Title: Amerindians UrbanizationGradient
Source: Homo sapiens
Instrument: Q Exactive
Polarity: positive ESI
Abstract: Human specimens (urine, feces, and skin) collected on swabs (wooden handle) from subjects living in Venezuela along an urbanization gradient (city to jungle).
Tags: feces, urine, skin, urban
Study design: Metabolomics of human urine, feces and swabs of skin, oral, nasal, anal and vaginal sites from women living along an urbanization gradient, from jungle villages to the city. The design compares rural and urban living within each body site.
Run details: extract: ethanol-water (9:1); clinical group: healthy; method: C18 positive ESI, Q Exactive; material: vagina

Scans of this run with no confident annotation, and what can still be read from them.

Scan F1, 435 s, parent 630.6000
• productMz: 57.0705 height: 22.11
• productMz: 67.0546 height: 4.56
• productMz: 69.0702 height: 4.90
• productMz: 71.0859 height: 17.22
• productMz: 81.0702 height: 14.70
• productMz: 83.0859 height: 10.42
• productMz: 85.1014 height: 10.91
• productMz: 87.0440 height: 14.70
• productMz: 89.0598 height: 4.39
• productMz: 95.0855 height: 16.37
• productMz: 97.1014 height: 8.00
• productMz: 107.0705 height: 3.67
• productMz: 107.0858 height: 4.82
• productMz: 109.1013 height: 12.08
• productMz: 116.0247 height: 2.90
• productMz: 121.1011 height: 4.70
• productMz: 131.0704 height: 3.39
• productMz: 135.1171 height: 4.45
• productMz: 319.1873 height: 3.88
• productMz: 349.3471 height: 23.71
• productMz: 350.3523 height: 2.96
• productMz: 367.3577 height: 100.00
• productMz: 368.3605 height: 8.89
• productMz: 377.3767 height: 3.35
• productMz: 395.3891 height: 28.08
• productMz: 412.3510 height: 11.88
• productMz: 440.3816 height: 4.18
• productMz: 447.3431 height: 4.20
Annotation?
By mass alone: 109.1013 C8H13+, 97.1014 C7H13+, 95.0855 C7H11+, 87.0440 C4H7O2+, 85.1014 C6H13+, 83.0859 C6H11+, 81.0702 C6H9+, 71.0859 C5H11+, 57.0705 C4H9+.

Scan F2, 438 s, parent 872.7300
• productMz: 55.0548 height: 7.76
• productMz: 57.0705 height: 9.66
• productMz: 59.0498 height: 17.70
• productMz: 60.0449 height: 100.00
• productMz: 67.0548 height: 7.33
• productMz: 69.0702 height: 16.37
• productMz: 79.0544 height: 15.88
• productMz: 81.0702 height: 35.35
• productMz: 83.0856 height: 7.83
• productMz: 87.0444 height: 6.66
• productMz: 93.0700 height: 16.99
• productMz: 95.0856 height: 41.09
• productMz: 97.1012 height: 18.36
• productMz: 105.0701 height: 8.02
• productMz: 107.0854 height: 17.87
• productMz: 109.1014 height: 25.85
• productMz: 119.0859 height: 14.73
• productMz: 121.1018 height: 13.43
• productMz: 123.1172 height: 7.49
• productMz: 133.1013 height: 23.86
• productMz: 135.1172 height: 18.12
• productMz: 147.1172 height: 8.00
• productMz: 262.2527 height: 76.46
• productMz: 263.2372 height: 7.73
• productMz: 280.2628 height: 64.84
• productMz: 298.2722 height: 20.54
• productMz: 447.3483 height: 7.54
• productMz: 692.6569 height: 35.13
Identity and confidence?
By mass alone: 147.1172 C11H15+, 135.1172 C10H15+, 133.1013 C10H13+, 123.1172 C9H15+, 119.0859 C9H11+, 109.1014 C8H13+, 107.0854 C8H11+, 105.0701 C8H9+, 97.1012 C7H13+, 95.0856 C7H11+, 93.0700 C7H9+, 87.0444 C4H7O2+, 83.0856 C6H11+, 81.0702 C6H9+, 79.0544 C6H7+, 69.0702 C5H9+, 67.0548 C5H7+, 60.0449 C2H6NO+, 59.0498 C3H7O+, 57.0705 C4H9+, 55.0548 C4H7+.

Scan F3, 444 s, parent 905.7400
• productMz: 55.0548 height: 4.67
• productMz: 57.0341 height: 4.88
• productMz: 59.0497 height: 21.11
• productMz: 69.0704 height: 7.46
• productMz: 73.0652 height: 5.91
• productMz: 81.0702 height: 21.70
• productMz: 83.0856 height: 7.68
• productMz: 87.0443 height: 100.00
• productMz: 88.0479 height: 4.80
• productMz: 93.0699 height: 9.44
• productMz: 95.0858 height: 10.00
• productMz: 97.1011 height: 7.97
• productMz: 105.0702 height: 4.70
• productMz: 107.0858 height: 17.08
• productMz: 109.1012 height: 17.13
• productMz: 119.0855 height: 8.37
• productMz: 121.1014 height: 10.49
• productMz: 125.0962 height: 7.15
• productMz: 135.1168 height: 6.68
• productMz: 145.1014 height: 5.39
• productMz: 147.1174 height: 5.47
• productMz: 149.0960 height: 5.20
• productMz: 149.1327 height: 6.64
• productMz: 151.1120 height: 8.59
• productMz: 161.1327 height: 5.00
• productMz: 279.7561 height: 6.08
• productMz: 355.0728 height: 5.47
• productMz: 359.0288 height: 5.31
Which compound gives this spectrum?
By mass alone: 151.1120 C10H15O+, 149.1327 C11H17+, 147.1174 C11H15+, 145.1014 C11H13+, 135.1168 C10H15+, 119.0855 C9H11+, 109.1012 C8H13+, 107.0858 C8H11+, 97.1011 C7H13+, 95.0858 C7H11+, 93.0699 C7H9+, 87.0443 C4H7O2+, 83.0856 C6H11+, 81.0702 C6H9+, 73.0652 C4H9O+, 69.0704 C5H9+, 59.0497 C3H7O+.

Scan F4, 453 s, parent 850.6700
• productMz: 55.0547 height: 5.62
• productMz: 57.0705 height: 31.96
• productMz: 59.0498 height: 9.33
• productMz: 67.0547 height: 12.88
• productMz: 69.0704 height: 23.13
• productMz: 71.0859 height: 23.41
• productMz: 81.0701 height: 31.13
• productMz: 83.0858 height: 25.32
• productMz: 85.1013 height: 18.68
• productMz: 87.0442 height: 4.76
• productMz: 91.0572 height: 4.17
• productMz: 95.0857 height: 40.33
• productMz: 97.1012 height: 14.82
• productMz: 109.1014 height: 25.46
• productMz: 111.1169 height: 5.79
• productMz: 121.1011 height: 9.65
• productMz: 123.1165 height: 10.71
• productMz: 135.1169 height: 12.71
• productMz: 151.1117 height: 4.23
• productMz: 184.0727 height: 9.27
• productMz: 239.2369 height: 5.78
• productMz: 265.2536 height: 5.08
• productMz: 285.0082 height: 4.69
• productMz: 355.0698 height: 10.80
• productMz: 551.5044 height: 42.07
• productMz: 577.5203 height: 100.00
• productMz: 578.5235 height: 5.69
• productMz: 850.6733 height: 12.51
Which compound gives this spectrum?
Ion formula probably C48H94NNaO7P+. A better scan would help confirm this.
Fragment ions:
850.6733 precursor
265.2536 C18H33O+
239.2369 C16H31O+
151.1117 C10H15O+
135.1169 C10H15+
123.1165 C9H15+
111.1169 C8H15+
109.1014 C8H13+
97.1012 C7H13+
95.0857 C7H11+
87.0442 C4H7O2+
85.1013 C6H13+
83.0858 C6H11+
81.0701 C6H9+
71.0859 C5H11+
69.0704 C5H9+
67.0547 C5H7+
59.0498 C3H7O+
57.0705 C4H9+
55.0547 C4H7+

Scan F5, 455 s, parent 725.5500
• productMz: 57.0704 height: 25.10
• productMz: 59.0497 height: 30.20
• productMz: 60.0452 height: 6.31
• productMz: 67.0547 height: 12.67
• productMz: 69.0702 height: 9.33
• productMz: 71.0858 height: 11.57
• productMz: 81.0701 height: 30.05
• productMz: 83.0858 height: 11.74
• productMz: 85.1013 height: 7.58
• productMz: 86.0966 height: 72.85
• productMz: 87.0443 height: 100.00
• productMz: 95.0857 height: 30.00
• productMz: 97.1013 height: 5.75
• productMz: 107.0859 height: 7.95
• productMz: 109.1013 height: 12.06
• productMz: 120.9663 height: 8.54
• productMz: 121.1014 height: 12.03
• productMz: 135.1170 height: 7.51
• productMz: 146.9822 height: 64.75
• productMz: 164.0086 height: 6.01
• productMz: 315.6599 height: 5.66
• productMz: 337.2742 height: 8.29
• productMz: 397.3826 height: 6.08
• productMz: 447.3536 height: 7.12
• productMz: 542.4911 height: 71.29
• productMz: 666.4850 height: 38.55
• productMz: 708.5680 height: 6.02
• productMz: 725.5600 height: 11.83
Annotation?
By mass alone: 135.1170 C10H15+, 109.1013 C8H13+, 107.0859 C8H11+, 97.1013 C7H13+, 95.0857 C7H11+, 87.0443 C4H7O2+, 86.0966 C5H12N+, 85.1013 C6H13+, 83.0858 C6H11+, 81.0701 C6H9+, 71.0858 C5H11+, 69.0702 C5H9+, 67.0547 C5H7+, 60.0452 C2H6NO+, 59.0497 C3H7O+, 57.0704 C4H9+. Possible markers: 86.0966 (leucine or isoleucine immonium).

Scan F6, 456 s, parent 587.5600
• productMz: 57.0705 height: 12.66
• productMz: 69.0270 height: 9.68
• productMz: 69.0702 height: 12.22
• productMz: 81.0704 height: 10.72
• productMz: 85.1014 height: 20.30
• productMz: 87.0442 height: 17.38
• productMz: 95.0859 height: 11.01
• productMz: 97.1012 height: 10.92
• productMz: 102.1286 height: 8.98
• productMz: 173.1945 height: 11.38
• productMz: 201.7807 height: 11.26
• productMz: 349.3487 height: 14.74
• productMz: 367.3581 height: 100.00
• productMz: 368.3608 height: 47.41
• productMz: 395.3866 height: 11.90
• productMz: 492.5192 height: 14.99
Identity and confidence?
By mass alone: 102.1286 C6H16N+, 97.1012 C7H13+, 95.0859 C7H11+, 87.0442 C4H7O2+, 85.1014 C6H13+, 81.0704 C6H9+, 69.0702 C5H9+, 57.0705 C4H9+.

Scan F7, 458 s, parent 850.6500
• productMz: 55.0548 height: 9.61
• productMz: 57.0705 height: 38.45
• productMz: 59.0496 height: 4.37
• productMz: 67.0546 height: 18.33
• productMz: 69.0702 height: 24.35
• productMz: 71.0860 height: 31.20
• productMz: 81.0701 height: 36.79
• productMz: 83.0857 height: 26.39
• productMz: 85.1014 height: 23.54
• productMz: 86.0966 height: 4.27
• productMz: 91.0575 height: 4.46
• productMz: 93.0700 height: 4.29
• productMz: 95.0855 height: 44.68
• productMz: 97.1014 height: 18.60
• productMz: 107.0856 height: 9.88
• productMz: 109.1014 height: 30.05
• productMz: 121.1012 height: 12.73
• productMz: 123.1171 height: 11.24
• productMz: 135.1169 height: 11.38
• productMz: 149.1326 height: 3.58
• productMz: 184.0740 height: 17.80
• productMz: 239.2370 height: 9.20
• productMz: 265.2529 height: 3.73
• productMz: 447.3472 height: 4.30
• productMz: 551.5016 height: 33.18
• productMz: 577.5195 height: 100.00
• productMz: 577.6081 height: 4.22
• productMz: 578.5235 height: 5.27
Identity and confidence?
By mass alone: 135.1169 C10H15+, 123.1171 C9H15+, 109.1014 C8H13+, 107.0856 C8H11+, 97.1014 C7H13+, 95.0855 C7H11+, 85.1014 C6H13+, 83.0857 C6H11+, 81.0701 C6H9+, 71.0860 C5H11+, 69.0702 C5H9+, 67.0546 C5H7+, 57.0705 C4H9+, 55.0548 C4H7+.

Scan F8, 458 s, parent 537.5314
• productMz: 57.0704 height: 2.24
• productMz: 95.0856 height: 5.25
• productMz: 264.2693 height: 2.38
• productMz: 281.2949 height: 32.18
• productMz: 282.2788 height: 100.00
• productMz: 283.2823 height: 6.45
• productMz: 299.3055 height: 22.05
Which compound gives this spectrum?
Likely N-[2-(hexadecanoylamino)ethyl]hexadecanamide, CCCCCCCCCCCCCCCC(=O)NCCNC(=O)CCCCCCCCCCCCCCC or a close isomer (C34H68N2O2, [M+H]+). Likely class: Fatty Acyls.
Fragment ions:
299.3055 C18H39N2O+
282.2788 C18H36NO+
281.2949 C18H37N2+
95.0856 C7H11+
Candidates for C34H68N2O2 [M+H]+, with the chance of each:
N-[2-(hexadecanoylamino)ethyl]hexadecanamide, CCCCCCCCCCCCCCCC(=O)NCCNC(=O)CCCCCCCCCCCCCCC (0.71)
2-hexyl-N-[2-(2-hexyldecanoylamino)ethyl]decanamide, CCCCCCCCC(CCCCCC)C(=O)NCCNC(=O)C(CCCCCC)CCCCCCCC (0.04)
something else (0.25)

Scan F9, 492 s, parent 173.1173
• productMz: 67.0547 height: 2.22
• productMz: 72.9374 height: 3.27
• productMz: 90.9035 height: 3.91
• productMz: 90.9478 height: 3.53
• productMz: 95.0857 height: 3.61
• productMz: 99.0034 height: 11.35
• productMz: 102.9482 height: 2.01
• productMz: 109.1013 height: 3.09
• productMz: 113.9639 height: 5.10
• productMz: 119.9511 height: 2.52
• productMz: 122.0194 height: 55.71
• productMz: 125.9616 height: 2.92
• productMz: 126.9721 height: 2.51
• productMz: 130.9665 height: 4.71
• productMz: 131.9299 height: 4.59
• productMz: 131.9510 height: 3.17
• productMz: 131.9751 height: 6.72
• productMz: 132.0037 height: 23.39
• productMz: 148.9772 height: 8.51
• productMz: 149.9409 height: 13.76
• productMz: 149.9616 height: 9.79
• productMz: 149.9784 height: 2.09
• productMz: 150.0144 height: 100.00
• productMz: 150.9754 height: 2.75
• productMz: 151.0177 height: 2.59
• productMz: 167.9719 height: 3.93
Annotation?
Ion formula probably C9H17O3+. The call may need more than this one scan. Some main peaks are unassigned, so the spectrum may be mixed.

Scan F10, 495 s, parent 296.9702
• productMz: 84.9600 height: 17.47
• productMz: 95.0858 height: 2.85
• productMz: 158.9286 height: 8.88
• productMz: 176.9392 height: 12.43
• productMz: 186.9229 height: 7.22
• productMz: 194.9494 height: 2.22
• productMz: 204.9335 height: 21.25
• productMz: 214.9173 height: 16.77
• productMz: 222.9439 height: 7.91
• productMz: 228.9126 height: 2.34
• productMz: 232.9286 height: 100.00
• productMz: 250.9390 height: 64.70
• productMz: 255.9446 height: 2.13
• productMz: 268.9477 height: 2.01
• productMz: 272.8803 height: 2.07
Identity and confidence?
Likely inorganic or metal-containing ion.
